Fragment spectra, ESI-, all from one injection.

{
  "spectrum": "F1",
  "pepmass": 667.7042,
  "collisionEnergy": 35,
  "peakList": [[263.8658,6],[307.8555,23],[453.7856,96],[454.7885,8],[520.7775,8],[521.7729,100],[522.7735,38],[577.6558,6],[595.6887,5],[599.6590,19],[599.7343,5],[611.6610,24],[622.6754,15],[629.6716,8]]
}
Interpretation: Reads as inorganic or metal-containing ion. (p = 0.65).

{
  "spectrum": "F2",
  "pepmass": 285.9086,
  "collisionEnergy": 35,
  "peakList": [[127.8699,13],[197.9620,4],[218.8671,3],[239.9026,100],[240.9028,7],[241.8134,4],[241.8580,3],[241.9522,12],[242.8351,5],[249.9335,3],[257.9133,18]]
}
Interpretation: Reads as inorganic or metal-containing ion. (p = 0.65).

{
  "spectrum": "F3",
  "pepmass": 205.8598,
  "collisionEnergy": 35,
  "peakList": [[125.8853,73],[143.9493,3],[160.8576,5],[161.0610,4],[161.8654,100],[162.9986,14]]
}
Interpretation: Reads as inorganic or metal-containing ion. (p = 0.80).

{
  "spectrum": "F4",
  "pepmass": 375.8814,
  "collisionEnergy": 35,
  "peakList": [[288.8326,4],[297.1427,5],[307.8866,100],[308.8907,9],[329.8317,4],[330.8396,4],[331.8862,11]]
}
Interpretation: Reads as inorganic or metal-containing ion. (p = 0.65).

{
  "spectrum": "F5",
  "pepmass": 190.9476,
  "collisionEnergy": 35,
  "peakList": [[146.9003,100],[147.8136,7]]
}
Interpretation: Reads as inorganic or metal-containing ion. (p = 0.65).

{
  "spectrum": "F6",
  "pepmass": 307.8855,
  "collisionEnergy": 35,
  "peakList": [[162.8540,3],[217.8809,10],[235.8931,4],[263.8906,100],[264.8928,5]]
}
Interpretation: Reads as inorganic or metal-containing ion. (p = 0.65).

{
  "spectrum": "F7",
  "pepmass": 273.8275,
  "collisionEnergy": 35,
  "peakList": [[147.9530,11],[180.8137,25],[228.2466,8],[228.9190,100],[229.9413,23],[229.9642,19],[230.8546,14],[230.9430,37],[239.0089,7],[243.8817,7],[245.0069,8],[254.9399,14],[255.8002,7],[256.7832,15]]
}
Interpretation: Reads as inorganic or metal-containing ion. (p = 0.65).

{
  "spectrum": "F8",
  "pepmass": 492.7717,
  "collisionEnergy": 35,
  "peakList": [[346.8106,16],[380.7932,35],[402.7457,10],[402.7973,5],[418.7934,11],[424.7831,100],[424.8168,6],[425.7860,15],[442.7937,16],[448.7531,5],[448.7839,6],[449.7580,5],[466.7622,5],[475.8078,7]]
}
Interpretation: Reads as inorganic or metal-containing ion. (p = 0.65).

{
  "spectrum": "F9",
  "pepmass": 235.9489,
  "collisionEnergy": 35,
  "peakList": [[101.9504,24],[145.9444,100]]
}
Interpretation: Reads as inorganic or metal-containing ion. (p = 0.80).

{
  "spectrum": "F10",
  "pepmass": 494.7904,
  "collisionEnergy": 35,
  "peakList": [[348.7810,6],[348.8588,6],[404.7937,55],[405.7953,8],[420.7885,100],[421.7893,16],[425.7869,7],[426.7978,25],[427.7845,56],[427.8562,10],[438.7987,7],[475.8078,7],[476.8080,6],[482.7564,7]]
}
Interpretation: Reads as inorganic or metal-containing ion. (p = 0.65).

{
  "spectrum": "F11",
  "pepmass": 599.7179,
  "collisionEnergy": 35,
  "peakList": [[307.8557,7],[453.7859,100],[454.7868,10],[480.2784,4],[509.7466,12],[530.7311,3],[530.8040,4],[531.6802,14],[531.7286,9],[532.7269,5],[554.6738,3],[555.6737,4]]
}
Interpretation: Reads as inorganic or metal-containing ion. (p = 0.65).

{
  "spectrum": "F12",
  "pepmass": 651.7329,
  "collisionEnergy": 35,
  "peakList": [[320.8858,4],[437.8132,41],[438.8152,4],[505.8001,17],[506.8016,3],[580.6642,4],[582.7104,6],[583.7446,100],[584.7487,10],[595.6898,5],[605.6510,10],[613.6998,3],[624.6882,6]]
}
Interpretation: Reads as inorganic or metal-containing ion. (p = 0.65).

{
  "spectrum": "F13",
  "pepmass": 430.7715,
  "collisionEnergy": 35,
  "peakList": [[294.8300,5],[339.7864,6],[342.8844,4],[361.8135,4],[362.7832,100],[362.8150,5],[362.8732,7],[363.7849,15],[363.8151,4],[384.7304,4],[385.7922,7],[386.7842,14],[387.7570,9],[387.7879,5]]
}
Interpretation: Reads as inorganic or metal-containing ion. (p = 0.65).

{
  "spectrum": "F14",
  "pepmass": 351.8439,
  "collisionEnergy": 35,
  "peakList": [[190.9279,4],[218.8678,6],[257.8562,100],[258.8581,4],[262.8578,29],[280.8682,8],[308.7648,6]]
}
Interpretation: Reads as inorganic or metal-containing ion. (p = 0.65).

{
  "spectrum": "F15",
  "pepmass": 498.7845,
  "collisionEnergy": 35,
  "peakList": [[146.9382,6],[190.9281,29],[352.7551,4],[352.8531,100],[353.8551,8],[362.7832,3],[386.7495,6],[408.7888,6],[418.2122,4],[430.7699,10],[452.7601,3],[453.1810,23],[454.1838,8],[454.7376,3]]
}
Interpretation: Reads as inorganic or metal-containing ion. (p = 0.80).

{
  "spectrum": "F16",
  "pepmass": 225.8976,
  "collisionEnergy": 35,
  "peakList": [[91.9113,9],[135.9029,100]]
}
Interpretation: Reads as inorganic or metal-containing ion. (p = 0.65).

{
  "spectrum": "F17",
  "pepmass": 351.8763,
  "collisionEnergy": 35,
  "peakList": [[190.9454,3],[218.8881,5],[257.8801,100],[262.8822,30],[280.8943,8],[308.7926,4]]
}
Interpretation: Reads as inorganic or metal-containing ion. (p = 0.65).

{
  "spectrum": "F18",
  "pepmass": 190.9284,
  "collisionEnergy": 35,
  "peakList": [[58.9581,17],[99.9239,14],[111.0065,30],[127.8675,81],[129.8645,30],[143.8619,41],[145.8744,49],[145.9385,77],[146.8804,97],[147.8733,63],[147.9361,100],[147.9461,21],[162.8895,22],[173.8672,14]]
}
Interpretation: Reads as inorganic or metal-containing ion. (p = 0.80).

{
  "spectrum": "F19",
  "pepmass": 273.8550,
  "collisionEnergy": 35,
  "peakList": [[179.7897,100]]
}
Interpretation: Reads as inorganic or metal-containing ion. A better scan would help confirm this. (p = 0.78).

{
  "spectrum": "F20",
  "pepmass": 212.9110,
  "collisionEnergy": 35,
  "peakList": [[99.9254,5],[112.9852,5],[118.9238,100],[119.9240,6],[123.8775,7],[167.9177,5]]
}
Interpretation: Reads as inorganic or metal-containing ion. (p = 0.80).

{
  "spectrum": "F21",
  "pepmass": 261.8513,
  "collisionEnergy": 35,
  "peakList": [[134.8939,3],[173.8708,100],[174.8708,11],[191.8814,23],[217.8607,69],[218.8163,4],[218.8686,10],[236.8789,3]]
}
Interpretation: Reads as inorganic or metal-containing ion. (p = 0.80).

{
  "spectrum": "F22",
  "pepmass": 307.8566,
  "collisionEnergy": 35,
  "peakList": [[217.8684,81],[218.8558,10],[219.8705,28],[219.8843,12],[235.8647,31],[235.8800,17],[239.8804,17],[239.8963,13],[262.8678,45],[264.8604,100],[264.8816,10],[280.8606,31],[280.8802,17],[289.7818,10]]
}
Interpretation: Reads as inorganic or metal-containing ion. (p = 0.65).

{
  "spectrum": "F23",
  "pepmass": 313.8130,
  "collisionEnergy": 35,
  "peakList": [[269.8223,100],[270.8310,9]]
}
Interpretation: Reads as inorganic or metal-containing ion. (p = 0.65).

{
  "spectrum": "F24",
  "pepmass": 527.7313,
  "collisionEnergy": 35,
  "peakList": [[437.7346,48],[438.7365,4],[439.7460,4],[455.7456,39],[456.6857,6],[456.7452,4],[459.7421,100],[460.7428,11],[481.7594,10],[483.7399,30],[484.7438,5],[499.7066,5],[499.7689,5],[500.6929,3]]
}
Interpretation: Reads as inorganic or metal-containing ion. (p = 0.80).

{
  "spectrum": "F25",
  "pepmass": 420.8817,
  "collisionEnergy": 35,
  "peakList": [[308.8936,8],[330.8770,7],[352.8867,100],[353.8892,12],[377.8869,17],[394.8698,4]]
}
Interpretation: Reads as inorganic or metal-containing ion. (p = 0.65).

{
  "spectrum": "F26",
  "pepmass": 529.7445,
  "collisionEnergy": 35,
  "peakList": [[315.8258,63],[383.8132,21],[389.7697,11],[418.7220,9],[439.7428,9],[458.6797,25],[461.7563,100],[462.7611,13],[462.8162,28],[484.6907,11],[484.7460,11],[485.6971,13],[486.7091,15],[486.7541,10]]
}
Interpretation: Reads as inorganic or metal-containing ion. (p = 0.65).

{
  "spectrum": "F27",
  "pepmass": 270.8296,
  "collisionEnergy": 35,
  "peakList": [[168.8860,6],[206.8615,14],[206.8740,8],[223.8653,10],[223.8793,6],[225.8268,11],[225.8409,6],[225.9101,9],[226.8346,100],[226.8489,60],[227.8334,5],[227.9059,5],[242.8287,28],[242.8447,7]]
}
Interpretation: Reads as inorganic or metal-containing ion. (p = 0.80).

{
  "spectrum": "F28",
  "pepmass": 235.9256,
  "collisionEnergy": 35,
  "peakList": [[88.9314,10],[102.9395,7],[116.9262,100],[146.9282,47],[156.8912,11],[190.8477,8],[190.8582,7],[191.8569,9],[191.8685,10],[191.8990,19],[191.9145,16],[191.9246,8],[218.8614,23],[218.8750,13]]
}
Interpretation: Reads as inorganic or metal-containing ion. (p = 0.65).

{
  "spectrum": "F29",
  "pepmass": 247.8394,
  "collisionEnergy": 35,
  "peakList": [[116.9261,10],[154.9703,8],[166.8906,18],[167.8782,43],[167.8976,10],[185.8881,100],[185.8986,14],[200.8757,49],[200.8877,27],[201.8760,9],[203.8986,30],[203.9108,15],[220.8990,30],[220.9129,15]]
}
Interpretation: Reads as inorganic or metal-containing ion. (p = 0.65).
